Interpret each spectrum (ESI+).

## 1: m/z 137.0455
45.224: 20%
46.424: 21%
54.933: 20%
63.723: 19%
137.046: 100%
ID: Tentative composition C5H5N4O+. A better scan would help confirm this. Retention time: 667 s. Collision energy 50.

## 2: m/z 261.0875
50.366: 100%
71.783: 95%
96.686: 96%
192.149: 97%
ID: Composition C8H18N2NaO4S+; not identified further. This ion alone may not settle the call. Some main peaks are unassigned, so the spectrum may be mixed. The spectrum may be mixed. Retention time: 667 s. Collision energy 50.

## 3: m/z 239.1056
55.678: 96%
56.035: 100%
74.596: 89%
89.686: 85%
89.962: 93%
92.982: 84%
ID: Composition C8H19N2O4S+; not identified further. A better scan would help confirm this. Some main peaks are unassigned, so the spectrum may be mixed. Retention time: 667 s. Collision energy 50.

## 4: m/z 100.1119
44.049: 5% <C2H6N+ (C4H8 lost)>
55.054: 24% <C4H7+ (C2H7N lost)>
72.081: 14% <C4H10N+ (C2H4 lost)>
83.085: 6% <C6H11+ (NH3 lost)>
100.112: 100% <C6H14N+ precursor>
ID: Ion C6H14N+, likely [M+H]+ of C6H13N; structure open. Estimated probability 0.88. Retention time: 668 s. Collision energy 50.
Chance of each structure for C6H13N [M+H]+: Cyclohexylamine, NC1CCCCC1, p=0.08; CC1CCCCN1, p=0.07; none of these, p=0.85

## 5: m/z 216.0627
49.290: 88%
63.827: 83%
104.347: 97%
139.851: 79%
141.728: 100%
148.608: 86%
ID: Tentative composition C5H15NO6P+. A better scan would help confirm this. Some main peaks are unassigned, so the spectrum may be mixed. Retention time: 666 s. Collision energy 50.

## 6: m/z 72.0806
44.050: 14% <C2H6N+ (C2H4 lost)>
55.054: 39% <C4H7+ (NH3 lost)>
57.057: 7%
61.705: 3%
61.985: 3%
72.081: 100% <C4H10N+ precursor>
ID: Ion C4H10N+, likely [M+H]+ of C4H9N; structure open. Estimated probability 0.90. Retention time: 667 s. Collision energy 50.
Chance of each structure: Pyrrolidine, C1CCNC1 as [M+H]+, p=0.21; 1-amino-2-methylpropan-2-ol, CC(C)(O)CN as [M+H-H2O]+, p=0.05; none of these, p=0.74

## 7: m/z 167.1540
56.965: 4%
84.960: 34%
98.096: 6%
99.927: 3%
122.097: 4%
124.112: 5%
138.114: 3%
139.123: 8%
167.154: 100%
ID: Composition C10H19N2+; not identified further. This ion alone may not settle the call. Retention time: 668 s. Collision energy 50.

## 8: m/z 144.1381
42.996: 5%
43.018: 6% <C2H3O+>
70.065: 5% <C4H8N+ (C4H10O lost)>
72.081: 100% <C4H10N+ (C4H8O lost)>
100.112: 7% <C6H14N+ (C2H4O lost)>
101.115: 10%
ID: Ion C8H18NO+, likely [M+H]+ of C8H17NO; structure open. Estimated probability 0.75. Retention time: 668 s. Collision energy 50.

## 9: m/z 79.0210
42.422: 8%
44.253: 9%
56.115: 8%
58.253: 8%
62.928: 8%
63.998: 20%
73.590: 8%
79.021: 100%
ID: Composition C2H7OS+; not identified further. A better scan would help confirm this. Retention time: 666 s. Collision energy 50.

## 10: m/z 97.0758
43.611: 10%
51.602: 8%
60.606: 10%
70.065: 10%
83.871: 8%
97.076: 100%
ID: Composition C5H9N2+; not identified further. A better scan would help confirm this. Retention time: 666 s. Collision energy 50.

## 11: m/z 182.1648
56.857: 17%
97.076: 19% <C5H9N2+ (C5H11N lost)>
111.092: 36% <C6H11N2+ (C4H9N lost)>
139.123: 100% <C8H15N2+ (C2H5N lost)>
ID: Ion C10H20N3+, likely [M+H]+ of C10H19N3; structure open. Estimated probability 0.81. Retention time: 666 s. Collision energy 50.

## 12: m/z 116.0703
44.050: 9% <C2H6N+ (C3H4O2 lost)>
49.982: 7%
55.054: 12% <C4H7+ (CH3NO2 lost)>
70.065: 100% <C4H8N+ (CH2O2 lost)>
72.081: 73% <C4H10N+ (CO2 lost)>
73.084: 14%
98.096: 19%
116.071: 27% <C5H10NO2+ precursor>
ID: Ion C5H10NO2+, likely [M+H]+ of C5H9NO2; structure open. Estimated probability 0.79. The spectrum may be mixed. Retention time: 666 s. Collision energy 50.

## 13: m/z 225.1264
58.065: 100% <C3H8N+>
68.728: 20%
97.463: 20%
109.606: 19%
168.069: 67% <C5H14NO3S+ (C3H7N lost)>
169.392: 20%
187.543: 20%
225.127: 44% <C8H21N2O3S+ precursor>
ID: Composition C8H21N2O3S+; not identified further. Likely class: Organic sulfonic acids and derivatives. Estimated probability 1.00. Retention time: 669 s. Collision energy 50.
Chance of each structure for C8H21N2O3S [M]+: 3-aminopropyl-dimethyl-(3-sulfopropyl)azanium, C[N+](C)(CCCN)CCCS(=O)(=O)O, p=0.30; none of these, p=0.70

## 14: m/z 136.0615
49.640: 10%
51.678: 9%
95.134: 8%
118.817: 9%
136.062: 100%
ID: Tentative composition C5H6N5+. A better scan would help confirm this. Retention time: 665 s. Collision energy 50.

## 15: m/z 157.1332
48.070: 77%
56.086: 87%
113.108: 91% <C6H13N2+ (C2H4O lost)>
114.091: 100% <C6H12NO+ (C2H5N lost)>
ID: Ion C8H17N2O+, likely [M+H]+ of C8H16N2O; structure open. Estimated probability 0.72. Retention time: 665 s. Collision energy 50.
Chance of each structure for C8H16N2O [M+H]+: N-[3-(aziridin-1-yl)propyl]-N-methylacetamide, CC(=O)N(C)CCCN1CC1, p=0.10; 1,4-dimethyl-2-(oxetan-3-yl)pyrazolidine, CC1CN(C)N(C2COC2)C1, p=0.03; none of these, p=0.87

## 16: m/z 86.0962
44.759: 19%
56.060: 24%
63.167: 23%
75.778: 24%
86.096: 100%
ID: Composition C5H12N+; not identified further. A better scan would help confirm this. Retention time: 666 s. Collision energy 50.

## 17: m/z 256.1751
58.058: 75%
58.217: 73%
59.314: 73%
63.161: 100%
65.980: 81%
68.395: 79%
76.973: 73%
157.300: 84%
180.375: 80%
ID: Tentative composition C10H26NO6+. This ion alone may not settle the call. Some main peaks are unassigned, so the spectrum may be mixed. Retention time: 669 s. Collision energy 50.

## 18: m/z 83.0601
41.873: 3%
42.034: 100% <C2H4N+ (C2H3N lost)>
58.708: 3%
76.649: 3%
83.060: 26% <C4H7N2+ precursor>
ID: Composition C4H7N2+; not identified further. A better scan would help confirm this. Estimated probability 0.97. Retention time: 667 s. Collision energy 50.

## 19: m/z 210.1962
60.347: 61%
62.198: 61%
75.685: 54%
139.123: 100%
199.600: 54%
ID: Tentative composition C12H24N3+. A better scan would help confirm this. Some main peaks are unassigned, so the spectrum may be mixed. Retention time: 669 s. Collision energy 50.

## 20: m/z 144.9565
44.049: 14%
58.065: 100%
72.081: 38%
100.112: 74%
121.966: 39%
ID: Likely inorganic or metal-containing ion. A better scan would help confirm this. Estimated probability 0.78. The spectrum may be mixed. Retention time: 666 s. Collision energy 50.

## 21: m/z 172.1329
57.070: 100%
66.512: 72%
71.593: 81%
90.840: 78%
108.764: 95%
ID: Composition C9H18NO2+; not identified further. A better scan would help confirm this. Some main peaks are unassigned, so the spectrum may be mixed. Retention time: 669 s. Collision energy 50.

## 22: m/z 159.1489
44.049: 48% <C2H6N+>
53.894: 15%
72.081: 100% <C4H10N+ (C4H9NO lost)>
92.106: 17%
98.097: 24% <C6H12N+ (C2H7NO lost)>
116.108: 16%
ID: Ion C8H19N2O+, likely [M+H]+ of C8H18N2O; structure open. Estimated probability 0.86. Retention time: 668 s. Collision energy 50.

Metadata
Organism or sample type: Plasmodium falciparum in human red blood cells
Mass spectrometer: Thermo Orbitrap Exploris 240
Health: infected
Time: 12 h
Material: red blood cells
Strain: PfD7-GFP
Dose: 41 µM
Run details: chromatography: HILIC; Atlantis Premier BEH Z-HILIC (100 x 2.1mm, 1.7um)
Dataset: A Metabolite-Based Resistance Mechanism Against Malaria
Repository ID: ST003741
